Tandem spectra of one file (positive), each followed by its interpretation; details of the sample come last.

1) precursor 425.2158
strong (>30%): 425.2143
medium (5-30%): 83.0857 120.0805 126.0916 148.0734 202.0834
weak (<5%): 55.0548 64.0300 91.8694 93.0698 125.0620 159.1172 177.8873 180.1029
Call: Fragments with one fitting formula: 159.1172 C12H15+, 126.0916 C7H12NO+, 120.0805 C8H10N+, 93.0698 C7H9+, 83.0857 C6H11+, 55.0548 C4H7+. Commonly read as 120.0805 (phenylalanine immonium), though other structures fit. Observed at 3.3 min.

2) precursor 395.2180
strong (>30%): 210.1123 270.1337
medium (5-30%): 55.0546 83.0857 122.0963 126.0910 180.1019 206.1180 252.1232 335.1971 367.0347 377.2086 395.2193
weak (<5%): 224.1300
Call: Mass differences fit C2H4O2 to 335.1971. Ranked ion formulas (unconfirmed): C20H31N2O6+ (76% of fragment height). Top candidate: [M+H]+ of C20H30N2O6. Under C20H31N2O6+: fragment formulas: 377.2086 C20H29N2O5+, 335.1971 C18H27N2O4+, 270.1337 C13H20NO5+, 252.1232 C13H18NO4+, 210.1123 C11H16NO3+, 206.1180 C12H16NO2+, 180.1019 C10H14NO2+, 126.0910 C7H12NO+, 122.0963 C8H12N+, 83.0857 C6H11+, 55.0546 C4H7+. Observed at 3.3 min.

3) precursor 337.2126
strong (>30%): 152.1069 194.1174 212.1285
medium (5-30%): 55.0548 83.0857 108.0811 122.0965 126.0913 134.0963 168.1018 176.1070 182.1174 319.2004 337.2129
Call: Best ion formula, uncertain: C18H29N2O4+. This scan alone may not settle the call. Confidence 0.72. Observed at 3.3 min.
Fragment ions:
- 337.2129 C18H29N2O4+ (precursor)
- 319.2004 C18H27N2O3+ (loss of H2O)
- 212.1285 C11H18NO3+
- 194.1174 C11H16NO2+
- 182.1174 C10H16NO2+
- 176.1070 C11H14NO+
- 168.1018 C9H14NO2+
- 152.1069 C9H14NO+
- 134.0963 C9H12N+
- 126.0913 C7H12NO+
- 122.0965 C8H12N+
- 108.0811 C7H10N+
- 83.0857 C6H11+
- 55.0548 C4H7+

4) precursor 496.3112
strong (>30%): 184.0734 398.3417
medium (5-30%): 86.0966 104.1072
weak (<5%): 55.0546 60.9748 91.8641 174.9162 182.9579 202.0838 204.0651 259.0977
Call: Fragments with one fitting formula: 104.1072 C5H14NO+, 86.0966 C5H12N+. Observed at 3.4 min.

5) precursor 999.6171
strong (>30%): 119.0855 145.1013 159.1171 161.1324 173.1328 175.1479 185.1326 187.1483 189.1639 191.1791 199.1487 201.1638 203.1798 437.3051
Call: Fragments with one fitting formula: 173.1328 C13H17+, 161.1324 C12H17+, 159.1171 C12H15+, 145.1013 C11H13+, 119.0855 C9H11+. Observed at 3.8 min.

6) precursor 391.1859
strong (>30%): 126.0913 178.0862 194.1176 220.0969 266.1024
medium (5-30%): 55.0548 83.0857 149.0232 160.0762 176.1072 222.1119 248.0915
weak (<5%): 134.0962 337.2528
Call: Best ion formula, uncertain: C20H27N2O6+. Confidence 0.79. Observed at 3.9 min.
Fragment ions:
- 266.1024 C13H16NO5+
- 248.0915 C13H14NO4+
- 222.1119 C12H16NO3+
- 220.0969 C12H14NO3+
- 194.1176 C11H16NO2+
- 178.0862 C10H12NO2+
- 176.1072 C11H14NO+
- 160.0762 C10H10NO+
- 149.0232 C8H5O3+
- 134.0962 C9H12N+
- 126.0913 C7H12NO+
- 83.0857 C6H11+
- 55.0548 C4H7+

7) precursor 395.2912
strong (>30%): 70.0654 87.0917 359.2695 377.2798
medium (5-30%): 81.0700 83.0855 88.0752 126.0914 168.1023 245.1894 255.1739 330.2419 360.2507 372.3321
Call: Mass differences fit 2 H2O to 359.2695. Ranked ion formulas (unconfirmed): C22H39N2O4+ (82% of fragment height). Top candidate: [M+H]+ of C22H38N2O4. Under C22H39N2O4+: peaks explained: 377.2798 C22H37N2O3+, 359.2695 C22H35N2O2+, 330.2419 C21H32NO2+, 245.1894 C17H25O+, 168.1023 C9H14NO2+, 126.0914 C7H12NO+, 88.0752 C4H10NO+, 87.0917 C4H11N2+, 83.0855 C6H11+, 81.0700 C6H9+, 70.0654 C4H8N+. Observed at 3.9 min.

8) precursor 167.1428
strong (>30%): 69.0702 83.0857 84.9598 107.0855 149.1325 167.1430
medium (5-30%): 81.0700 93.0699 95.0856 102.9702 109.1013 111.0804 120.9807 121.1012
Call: Ion formula C11H19O+; adduct and structure open. Confidence 1.00. Observed at 3.9 min.
Fragment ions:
- 167.1430 C11H19O+ (precursor)
- 149.1325 C11H17+ (loss of H2O)
- 121.1012 C9H13+ (loss of C2H6O)
- 111.0804 C7H11O+ (loss of C4H8)
- 109.1013 C8H13+ (loss of C3H6O)
- 107.0855 C8H11+ (loss of C3H8O)
- 95.0856 C7H11+ (loss of C4H8O)
- 93.0699 C7H9+ (loss of C4H10O)
- 83.0857 C6H11+ (loss of C5H8O)
- 81.0700 C6H9+ (loss of C5H10O)
- 69.0702 C5H9+ (loss of C6H10O)

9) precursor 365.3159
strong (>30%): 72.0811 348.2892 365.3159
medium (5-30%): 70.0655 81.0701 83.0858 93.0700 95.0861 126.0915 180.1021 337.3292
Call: Tentatively the lipid FA 18:3;O amide of putrescine (C22H40N2O2, [M+H]+). Confidence 0.80. Observed at 4.0 min.
Fragment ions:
- 365.3159 C22H41N2O2+ (precursor)
- 348.2892 C22H38NO2+ (loss of NH3)
- 180.1021 C10H14NO2+
- 126.0915 C7H12NO+
- 95.0861 C7H11+
- 93.0700 C7H9+
- 83.0858 C6H11+
- 81.0701 C6H9+
- 72.0811 C4H10N+
- 70.0655 C4H8N+

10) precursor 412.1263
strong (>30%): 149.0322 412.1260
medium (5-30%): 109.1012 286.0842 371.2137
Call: Likely Tadalafil, CN1CC(=O)N2C(Cc3c([nH]c4ccccc34)C2c2ccc3c(c2)OCO3)C1=O or a close isomer (C22H19N3O4, [M+Na]+). Class: Indoles and derivatives. Another ion of the same compound would help confirm this. Confidence 0.75. Observed at 4.0 min.
Fragment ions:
- 412.1260 C22H19N3NaO4+ (precursor)
- 286.0842 C17H13NNaO2+
- 149.0322 C5H6N2NaO2+
- 109.1012 C8H13+

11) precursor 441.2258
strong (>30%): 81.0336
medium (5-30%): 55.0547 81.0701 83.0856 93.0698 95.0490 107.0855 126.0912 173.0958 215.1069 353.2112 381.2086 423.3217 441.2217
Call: Ion formula C26H33O6+; adduct and structure open. This scan alone may not settle the call. Confidence 0.91. Observed at 4.0 min.
Fragment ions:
- 353.2112 C23H29O3+ (loss of C3H4O3)
- 215.1069 C14H15O2+
- 173.0958 C12H13O+
- 107.0855 C8H11+
- 95.0490 C6H7O+
- 93.0698 C7H9+
- 83.0856 C6H11+
- 81.0701 C6H9+
- 81.0336 C5H5O+
- 55.0547 C4H7+

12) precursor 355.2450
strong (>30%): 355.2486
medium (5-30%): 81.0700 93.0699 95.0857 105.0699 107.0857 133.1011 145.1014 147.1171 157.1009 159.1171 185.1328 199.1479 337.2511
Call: Fragments with one fitting formula: 159.1171 C12H15+, 157.1009 C12H13+, 147.1171 C11H15+, 145.1014 C11H13+, 133.1011 C10H13+, 107.0857 C8H11+, 105.0699 C8H9+, 95.0857 C7H11+, 93.0699 C7H9+, 81.0700 C6H9+. Ranked ion formulas (unconfirmed): C24H35S+ (95% of fragment height). Observed at 4.0 min.

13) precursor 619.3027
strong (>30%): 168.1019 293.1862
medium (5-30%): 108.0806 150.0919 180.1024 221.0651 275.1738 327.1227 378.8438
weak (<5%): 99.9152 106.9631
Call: Fragments with one fitting formula: 150.0919 C9H12NO+, 108.0806 C7H10N+. Observed at 4.0 min.

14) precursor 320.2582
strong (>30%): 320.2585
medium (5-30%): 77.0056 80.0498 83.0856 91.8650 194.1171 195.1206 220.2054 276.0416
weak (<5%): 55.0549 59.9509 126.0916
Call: Ion formula C20H34NO2+; adduct and structure open. Confidence 0.91. Observed at 4.1 min.
Fragment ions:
- 320.2585 C20H34NO2+ (precursor)
- 220.2054 C15H26N+
- 194.1171 C11H16NO2+
- 126.0916 C7H12NO+
- 83.0856 C6H11+
- 80.0498 C5H6N+
- 55.0549 C4H7+

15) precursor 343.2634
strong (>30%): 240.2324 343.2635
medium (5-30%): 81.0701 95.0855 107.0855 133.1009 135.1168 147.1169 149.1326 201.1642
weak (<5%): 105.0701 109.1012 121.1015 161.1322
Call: Fragments with one fitting formula: 149.1326 C11H17+, 147.1169 C11H15+, 135.1168 C10H15+, 133.1009 C10H13+, 107.0855 C8H11+, 95.0855 C7H11+, 81.0701 C6H9+. Observed at 4.2 min.

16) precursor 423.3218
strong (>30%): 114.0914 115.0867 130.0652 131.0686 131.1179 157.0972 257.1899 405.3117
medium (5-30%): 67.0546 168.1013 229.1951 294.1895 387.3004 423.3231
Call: C24H43N2O4+; most likely C24H42N2O4 as [M+H]+. No structure assigned. This scan alone may not settle the call. Confidence 0.80. Observed at 4.2 min.
Fragment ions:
- 423.3231 C24H43N2O4+ (precursor)
- 405.3117 C24H41N2O3+ (loss of H2O)
- 387.3004 C24H39N2O2+ (loss of 2 H2O)
- 229.1951 C17H25+
- 168.1013 C9H14NO2+
- 157.0972 C7H13N2O2+
- 131.1179 C6H15N2O+
- 130.0652 C9H8N+
- 115.0867 C5H11N2O+
- 114.0914 C6H12NO+
- 67.0546 C5H7+

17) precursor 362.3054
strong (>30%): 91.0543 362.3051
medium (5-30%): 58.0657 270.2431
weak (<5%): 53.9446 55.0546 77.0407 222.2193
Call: Likely C[N+](C)(CCCCCCCCCCCCCC(=O)O)Cc1ccccc1 or a close isomer (C23H40NO2, [M]+). Class: Benzene and substituted derivatives. Confidence 0.75. Observed at 4.3 min.
Candidates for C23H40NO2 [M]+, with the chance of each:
- C[N+](C)(CCCCCCCCCCCCCC(=O)O)Cc1ccccc1 0.75
- none of these 0.25
Fragment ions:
- 362.3051 C23H40NO2+ (precursor)
- 270.2431 C16H32NO2+ (loss of C7H8)
- 91.0543 C7H7+
- 58.0657 C3H8N+
- 55.0546 C4H7+

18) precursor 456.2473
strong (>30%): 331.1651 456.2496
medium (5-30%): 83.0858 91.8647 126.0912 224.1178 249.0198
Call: Best ion formula, uncertain: C25H34N3O5+. Confidence 0.78. Observed at 4.3 min.
Fragment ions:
- 456.2496 C25H34N3O5+ (precursor)
- 331.1651 C18H23N2O4+
- 224.1178 C14H14N3+
- 126.0912 C7H12NO+
- 83.0858 C6H11+

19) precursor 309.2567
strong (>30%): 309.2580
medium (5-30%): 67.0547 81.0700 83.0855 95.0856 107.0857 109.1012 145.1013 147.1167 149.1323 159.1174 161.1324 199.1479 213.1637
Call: Best ion formula, uncertain: C23H33+. Another ion of the same compound would help confirm this. Confidence 0.81. Observed at 4.5 min.
Fragment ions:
- 309.2580 C23H33+ (precursor)
- 213.1637 C16H21+ (loss of C7H12)
- 199.1479 C15H19+
- 161.1324 C12H17+
- 159.1174 C12H15+
- 149.1323 C11H17+
- 147.1167 C11H15+
- 145.1013 C11H13+
- 109.1012 C8H13+
- 107.0857 C8H11+
- 95.0856 C7H11+
- 83.0855 C6H11+
- 81.0700 C6H9+
- 67.0547 C5H7+

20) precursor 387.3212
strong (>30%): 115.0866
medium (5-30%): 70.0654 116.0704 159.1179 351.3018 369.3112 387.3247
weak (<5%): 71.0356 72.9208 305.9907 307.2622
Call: Tentatively 3-hydroxyhexadecanoyl ornithine, CCCCCCCCCCCCCC(O)CC(=O)NC(CCCN)C(=O)O or a related isomer (C21H42N2O4, [M+H]+). Class: Carboxylic acids and derivatives. Confidence 0.56. Observed at 4.6 min.
Candidates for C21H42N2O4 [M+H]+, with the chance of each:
- 3-hydroxyhexadecanoyl ornithine, CCCCCCCCCCCCCC(O)CC(=O)NC(CCCN)C(=O)O 0.56
- none of these 0.44
Fragment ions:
- 387.3247 C21H43N2O4+ (precursor)
- 369.3112 C21H41N2O3+ (loss of H2O)
- 351.3018 C21H39N2O2+ (loss of 2 H2O)
- 307.2622 C20H35O2+ (loss of CH8N2O2)
- 116.0704 C5H10NO2+
- 115.0866 C5H11N2O+
- 70.0654 C4H8N+

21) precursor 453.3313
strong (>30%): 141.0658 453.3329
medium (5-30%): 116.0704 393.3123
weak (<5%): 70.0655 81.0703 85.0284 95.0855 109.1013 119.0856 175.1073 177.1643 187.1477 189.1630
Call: Ranked ion formulas (unconfirmed): C25H45N2O5+ (90% of fragment height). Under C25H45N2O5+: main product ions: 393.3123 C23H41N2O3+, 187.1477 C14H19+, 141.0658 C6H9N2O2+, 119.0856 C9H11+, 116.0704 C5H10NO2+. Observed at 4.6 min.

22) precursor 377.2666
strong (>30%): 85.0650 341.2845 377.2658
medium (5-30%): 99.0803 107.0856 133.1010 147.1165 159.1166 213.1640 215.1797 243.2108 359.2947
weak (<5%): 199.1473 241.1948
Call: Fragments with one fitting formula: 159.1166 C12H15+, 147.1165 C11H15+, 133.1010 C10H13+, 107.0856 C8H11+, 99.0803 C6H11O+, 85.0650 C5H9O+. Observed at 4.7 min.

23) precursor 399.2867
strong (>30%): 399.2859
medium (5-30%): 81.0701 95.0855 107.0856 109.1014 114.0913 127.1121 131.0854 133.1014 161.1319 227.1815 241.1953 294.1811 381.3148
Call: Fragments with one fitting formula: 161.1319 C12H17+, 133.1014 C10H13+, 131.0854 C10H11+, 127.1121 C8H15O+, 114.0913 C6H12NO+, 109.1014 C8H13+, 107.0856 C8H11+, 95.0855 C7H11+, 81.0701 C6H9+. Observed at 4.7 min.

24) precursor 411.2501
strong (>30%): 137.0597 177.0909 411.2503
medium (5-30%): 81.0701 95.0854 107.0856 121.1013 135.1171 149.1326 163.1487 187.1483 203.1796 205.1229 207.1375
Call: Best ion formula, uncertain: C24H36NaO4+. Another ion of the same compound would help confirm this. Confidence 0.68. Observed at 4.8 min.
Fragment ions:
- 411.2503 C24H36NaO4+ (precursor)
- 207.1375 C13H19O2+
- 205.1229 C13H17O2+
- 203.1796 C15H23+
- 187.1483 C14H19+
- 177.0909 C11H13O2+
- 163.1487 C12H19+
- 149.1326 C11H17+
- 137.0597 C8H9O2+
- 135.1171 C10H15+
- 121.1013 C9H13+
- 107.0856 C8H11+
- 95.0854 C7H11+
- 81.0701 C6H9+

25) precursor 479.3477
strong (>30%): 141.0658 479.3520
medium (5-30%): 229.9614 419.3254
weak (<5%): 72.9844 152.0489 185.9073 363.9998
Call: Ranked ion formulas (unconfirmed): C27H47N2O5+ (64% of fragment height). Top candidate: [M+H]+ of C27H46N2O5. Under C27H47N2O5+: peaks explained: 419.3254 C25H43N2O3+, 152.0489 C11H6N+, 141.0658 C6H9N2O2+. Observed at 4.8 min.

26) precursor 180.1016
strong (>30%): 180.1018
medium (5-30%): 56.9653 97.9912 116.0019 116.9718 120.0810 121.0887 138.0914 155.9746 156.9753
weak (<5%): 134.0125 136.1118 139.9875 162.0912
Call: Ion formula C10H14NO2+; adduct and structure open. Observed at 4.8 min.

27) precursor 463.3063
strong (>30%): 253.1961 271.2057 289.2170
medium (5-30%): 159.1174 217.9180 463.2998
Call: C27H43O6+; most likely C27H42O6 as [M+H]+. No structure assigned. Confidence 0.86. Observed at 4.9 min.
Fragment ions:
- 289.2170 C19H29O2+
- 271.2057 C19H27O+
- 253.1961 C19H25+
- 159.1174 C12H15+

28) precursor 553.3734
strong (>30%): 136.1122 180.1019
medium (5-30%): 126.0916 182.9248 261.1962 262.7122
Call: Fragments with one fitting formula: 136.1122 C9H14N+, 126.0916 C7H12NO+. Observed at 5.0 min.

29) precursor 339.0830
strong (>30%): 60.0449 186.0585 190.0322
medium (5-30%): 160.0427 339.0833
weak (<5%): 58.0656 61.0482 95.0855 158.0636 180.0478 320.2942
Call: Tentatively CCN1C(C(=O)O)CSC1C1CSC(c2ccccc2O)=N1 or a related isomer (C15H18N2O3S2, [M+H]+). Class: Carboxylic acids and derivatives. Confidence 0.50. Observed at 5.1 min.
Candidates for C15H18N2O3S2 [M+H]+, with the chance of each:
- Thiazostatin B, CN1C(C2CSC(c3ccccc3O)=N2)SCC1(C)C(=O)O 0.18
- Pyochelin Methyl Ester, COC(=O)C1CSC(C2CSC(c3ccccc3O)=N2)N1C 0.16
- CCN1C(C(=O)O)CSC1C1CSC(c2ccccc2O)=N1 0.03
- none of these 0.63
Fragment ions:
- 339.0833 C15H19N2O3S2+ (precursor)
- 190.0322 C10H8NOS+
- 186.0585 C8H12NO2S+
- 160.0427 C6H10NO2S+
- 60.0449 C2H6NO+

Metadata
Species: Homo sapiens
Instrument: Q Exactive
Study design: Pilot metabolomics of people with rheumatoid arthritis on a diet intervention. Feces, blood plasma and blood serum were sampled before (day -14), at start (day 0) and after (day +14) the diet.
Time: 14 days after diet start
Clinical group: rheumatoid arthritis
Material: feces
Treatment: Rox diet
Data set: Pilot Data - Human Rheumatoid arthritis
